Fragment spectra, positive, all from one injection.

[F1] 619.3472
70.066/955 <C4H8N+>
72.081/409 <C4H10N+>
74.060/63 <C3H8NO+>
84.044/219 <C4H6NO+>
84.081/312 <C5H10N+>
86.097/999 <C5H12N+>
87.055/82 <C3H7N2O+>
101.071/81 <C4H9N2O+>
102.055/144 <C4H8NO2+>
104.053/80
110.071/124 <C5H8N3+>
116.071/81 <C5H10NO2+>
120.081/387 <C8H10N+>
129.102/278 <C6H13N2O+>
136.076/186 <C8H10NO+>
157.098/72 <C7H13N2O2+>
167.082/135 <C8H11N2O2+>
173.129/139 <C8H17N2O2+>
185.092/185 <C8H13N2O3+>
200.140/76 <C9H18N3O2+>
201.124/80 <C9H17N2O3+>
217.134/166 <C13H17N2O+>
245.129/127 <C14H17N2O2+>
280.166/73 <C14H22N3O3+>
298.176/93 <C14H24N3O4+>
314.149/181
332.161/65 <C17H22N3O4+>
427.235/64
Assignment: C30H47N6O8+; most likely C30H46N6O8 as [M+H]+. No structure assigned. Eluted at 3.2 min.
Ranked candidates for C30H46N6O8 [M+H]+: CC(C)CC(NC(=O)C(CO)NC(=O)C1CCCN1C(=O)C(N)Cc1ccccc1)C(=O)NC(C(=O)NCC(=O)O)C(C)C (in silico), p=0.10 | CCC(C)C(NC(=O)C(CO)NC(=O)C1CCCN1C(=O)C(N)Cc1ccccc1)C(=O)NC(C(=O)NCC(=O)O)C(C)C (in silico), p=0.03 | other, p=0.87

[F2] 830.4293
56.050/43 <C3H6N+>
69.070/41 <C5H9+>
70.066/777 <C4H8N+>
72.081/278 <C4H10N+>
84.045/185 <C4H6NO+>
84.081/181 <C5H10N+>
86.097/999 <C5H12N+>
87.055/64 <C3H7N2O+>
101.071/80 <C4H9N2O+>
102.055/69 <C4H8NO2+>
110.071/199 <C5H8N3+>
116.070/65 <C5H10NO2+>
120.081/153 <C8H10N+>
129.102/245 <C6H13N2O+>
136.076/187 <C8H10NO+>
147.077/61 <C5H11N2O3+>
147.113/55 <C6H15N2O2+>
155.082/51 <C7H11N2O2+>
159.092/45 <C10H11N2+>
169.134/62 <C9H17N2O+>
175.121/40
197.127/54
199.180/51 <C11H23N2O+>
200.139/163 <C9H18N3O2+>
201.123/69 <C9H17N2O3+>
228.135/77 <C10H18N3O3+>
381.469/43
651.288/53 <C30H43N4O12+>
Assignment: Best ion formula, uncertain: C35H60N9O14+. This scan alone may not settle the call. Eluted at 3.2 min.

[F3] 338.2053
69.028/22
70.066/181 <C4H8N+>
72.081/141 <C4H10N+>
78.872/21
81.070/28 <C6H9+>
84.081/94 <C5H10N+>
86.097/312 <C5H12N+>
110.072/30 <C5H8N3+>
110.948/19
120.081/244 <C8H10N+>
136.075/31 <C8H10NO+>
251.782/23
291.138/24
338.205/999 <C15H29N3NaO4+ precursor>
Assignment: Best ion formula, uncertain: C15H29N3NaO4+. The call may need more than this one scan. Eluted at 3.2 min.

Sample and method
Sample origin: Mus musculus
Mass spectrometer: Q Exactive
Preparation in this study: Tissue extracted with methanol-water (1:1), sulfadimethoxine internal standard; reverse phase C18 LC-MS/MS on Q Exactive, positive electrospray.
Extract: methanol-water (1:1)
Material: colon
Method: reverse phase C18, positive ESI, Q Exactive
Project: ABX 3D Mouse Plates 1-16
